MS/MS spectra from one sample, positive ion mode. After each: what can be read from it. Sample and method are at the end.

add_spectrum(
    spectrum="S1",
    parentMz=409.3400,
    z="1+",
    msms={67.055: 3, 81.070: 3, 84.081: (100, "C5H10N+"), 129.102: 64, 130.086: (41, "C6H12NO2+"), 147.113: (24, "C6H15N2O2+"), 238.253: (46, "C16H32N+"), 256.263: (17, "C16H34NO+"), 336.230: 3, 392.259: 8, 409.344: (38, "precursor")}
)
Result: A weak lead: FA 18:2 amide of lysine, C24H44N2O3, [M+H]+. Confidence 0.64. RT 338 s.

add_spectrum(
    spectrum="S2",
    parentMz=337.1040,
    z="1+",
    msms={55.055: (4, "C4H7+"), 57.034: (3, "C3H5O+"), 67.054: (5, "C5H7+"), 67.910: 2, 69.070: (12, "C5H9+"), 79.035: 2, 79.054: (2, "C6H7+"), 81.070: (10, "C6H9+"), 84.972: 2, 93.070: (3, "C7H9+"), 95.086: (9, "C7H11+"), 109.101: (4, "C8H13+"), 121.101: (2, "C9H13+"), 187.831: 2, 337.105: (100, "precursor")}
)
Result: Ion C18H18NaO5+, likely [M+Na]+ of C18H18O5; structure open. Confidence 0.73. RT 340 s.

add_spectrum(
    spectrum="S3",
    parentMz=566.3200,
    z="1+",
    msms={55.936: 2, 79.055: (4, "C6H7+"), 81.070: 4, 84.081: 3, 86.097: (46, "C5H12N+"), 93.070: (4, "C7H9+"), 104.013: 3, 104.107: (24, "C5H14NO+"), 119.086: (4, "C9H11+"), 121.101: 4, 133.101: 4, 146.982: (100, "C2H5NaO4P+"), 155.836: 3, 184.073: 22, 327.998: 3, 383.254: 7, 507.248: (34, "C25H41NaO7P+ (C3H9N lost)"), 525.276: 4, 566.321: (5, "precursor")}
)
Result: Ion C28H50NNaO7P+, likely [M+Na]+ of C28H50NO7P; structure open. Likely class: Glycerophospholipids. Confidence 0.94. RT 345 s.

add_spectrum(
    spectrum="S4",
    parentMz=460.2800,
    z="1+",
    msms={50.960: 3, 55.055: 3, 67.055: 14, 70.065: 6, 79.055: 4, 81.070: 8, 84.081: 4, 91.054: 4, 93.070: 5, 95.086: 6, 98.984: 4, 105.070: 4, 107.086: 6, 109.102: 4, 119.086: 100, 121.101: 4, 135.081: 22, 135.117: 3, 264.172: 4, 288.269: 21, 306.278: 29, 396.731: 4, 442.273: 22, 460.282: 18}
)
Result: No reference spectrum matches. Ranked ion formulas (unconfirmed): C25H38N3O5+ (94% of fragment height); C21H44NNaO6P+ (89% of fragment height). If right, neutral C25H37N3O5, [M+H]+. Under C25H38N3O5+: peaks explained: 442.273 C25H36N3O4+, 288.269 C20H34N+, 264.172 C14H22N3O2+, 135.081 C9H11O+, 119.086 C9H11+, 109.102 C8H13+, 107.086 C8H11+, 105.070 C8H9+, 95.086 C7H11+, 93.070 C7H9+, 84.081 C5H10N+, 81.070 C6H9+, 70.065 C4H8N+, 67.055 C5H7+. RT 345 s.

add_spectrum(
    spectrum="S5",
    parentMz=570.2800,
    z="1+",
    msms={55.055: (5, "C4H7+"), 57.034: (4, "C3H5O+"), 67.055: (41, "C5H7+"), 79.054: (30, "C6H7+"), 81.070: (30, "C6H9+"), 86.097: (19, "C5H12N+"), 88.039: (7, "C3H6NO2+"), 91.054: (29, "C7H7+"), 93.070: (29, "C7H9+"), 95.086: (19, "C7H11+"), 104.107: (6, "C5H14NO+"), 105.070: (19, "C8H9+"), 107.086: (9, "C8H11+"), 117.010: 4, 117.070: (19, "C9H9+"), 119.086: (15, "C9H11+"), 121.101: (6, "C9H13+"), 125.000: (6, "C2H6O4P+"), 131.086: (9, "C10H11+"), 133.101: (16, "C10H13+"), 145.102: (8, "C11H13+"), 173.021: (6, "C3H10O6P+"), 184.074: (91, "C5H15NO4P+"), 185.077: 23, 337.272: 6, 354.687: 4, 385.274: (100, "C25H37O3+"), 386.275: 8}
)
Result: Ion formula probably C28H45NO9P+. A better scan would help confirm this. Confidence 0.61. RT 346 s.

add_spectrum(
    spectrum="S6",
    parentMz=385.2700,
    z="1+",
    msms={55.055: (9, "C4H7+"), 57.034: (8, "C3H5O+"), 67.055: (100, "C5H7+"), 69.070: (7, "C5H9+"), 72.081: (12, "C4H10N+"), 79.054: (85, "C6H7+"), 81.070: (62, "C6H9+"), 83.085: (8, "C6H11+"), 84.081: (12, "C5H10N+"), 91.054: (77, "C7H7+"), 93.070: (87, "C7H9+"), 95.085: (59, "C7H11+"), 105.070: (45, "C8H9+"), 107.086: (41, "C8H11+"), 109.102: (10, "C8H13+"), 117.070: (26, "C9H9+"), 118.854: 7, 119.086: (50, "C9H11+"), 121.101: (14, "C9H13+"), 129.070: (12, "C10H9+"), 131.086: (27, "C10H11+"), 133.102: (26, "C10H13+"), 136.064: 6, 143.086: (7, "C11H11+"), 145.102: (10, "C11H13+"), 215.104: 7, 296.294: 10, 354.178: 7}
)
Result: Ion formula C20H37N2O5+; adduct and structure open. Likely class: Carboxylic acids and derivatives. A better scan would help confirm this. Confidence 0.95. RT 346 s.
Candidates, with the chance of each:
CCCCCCCCCCCCC(O)CC(=O)NCC(=O)NC(CO)C(=O)O as [M+H-H2O]+ (in silico) 8%
CC(C)CCCCCCCCCC(O)CC(=O)NCC(=O)NC(CO)C(=O)O as [M+H-H2O]+ (in silico) 6%
CCCCCC=CCCCCCCCC(=O)NCC(=O)NC(CO)C(=O)O as [M+H]+ (in silico) 3%
none of these 83%

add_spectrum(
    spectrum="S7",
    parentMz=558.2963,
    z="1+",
    msms={71.073: 4, 86.097: (100, "C5H12N+"), 89.060: 9, 104.107: (30, "C5H14NO+"), 133.086: 4, 157.032: 5, 162.956: (98, "C2H5KO4P+"), 184.074: 4, 337.274: (8, "C21H37O3+"), 499.223: (44, "C23H41KO7P+ (C3H9N lost)"), 558.295: (16, "precursor")}
)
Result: Probably LPC 18:2, C26H50NO7P, as [M+K]+. A better scan would help confirm this. Confidence 0.75. RT 348 s.

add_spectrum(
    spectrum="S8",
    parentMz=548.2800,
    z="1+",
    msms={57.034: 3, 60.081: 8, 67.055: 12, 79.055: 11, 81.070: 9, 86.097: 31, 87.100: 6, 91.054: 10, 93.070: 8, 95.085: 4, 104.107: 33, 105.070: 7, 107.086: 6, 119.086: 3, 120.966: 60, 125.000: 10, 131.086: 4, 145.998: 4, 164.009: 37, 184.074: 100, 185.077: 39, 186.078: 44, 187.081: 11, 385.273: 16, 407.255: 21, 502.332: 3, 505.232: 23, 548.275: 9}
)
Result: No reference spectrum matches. No formula scored well. Small ions: 107.086 C8H11+, 105.070 C8H9+, 104.107 C5H14NO+, 93.070 C7H9+, 91.054 C7H7+, 86.097 C5H12N+, 81.070 C6H9+, 79.055 C6H7+, 67.055 C5H7+, 60.081 C3H10N+. RT 350 s.

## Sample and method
Organism or sample type: Mus musculus
Instrument: Q Exactive
Study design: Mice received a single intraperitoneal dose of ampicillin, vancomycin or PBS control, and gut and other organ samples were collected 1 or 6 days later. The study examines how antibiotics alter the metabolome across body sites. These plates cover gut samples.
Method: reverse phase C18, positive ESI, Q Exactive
Material: duodenum
Extract: methanol-water (1:1)
Data set: ABX 3D Mouse Plates 1-16
